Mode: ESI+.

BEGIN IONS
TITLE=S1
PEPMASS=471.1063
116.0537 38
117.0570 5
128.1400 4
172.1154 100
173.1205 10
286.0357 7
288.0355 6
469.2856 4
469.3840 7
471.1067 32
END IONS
Ranked ion formulas (unconfirmed): C19H23N2O10S+ (73% of fragment height). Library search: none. RT 692 s.

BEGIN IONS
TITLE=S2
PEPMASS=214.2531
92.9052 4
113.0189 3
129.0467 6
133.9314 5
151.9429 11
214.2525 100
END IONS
Composition C14H32N+; not identified further. RT 675 s.

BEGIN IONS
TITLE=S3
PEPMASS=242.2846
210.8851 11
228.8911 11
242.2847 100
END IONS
Ion formula probably C16H36N+. A better scan would help confirm this. RT 682 s.

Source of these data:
Source given for the study: food metagenome
Acquired on: maXis
Sample metadata: setting: liquid; method: C18 reverse phase UHPLC, ESI positive, Bruker maXis impact HD; food category: beverage_nonalcoholic; material: beverage; extract: ethanol-water (9:1)
Project: GFOP - Food - Beverage - Data set 1
Accession: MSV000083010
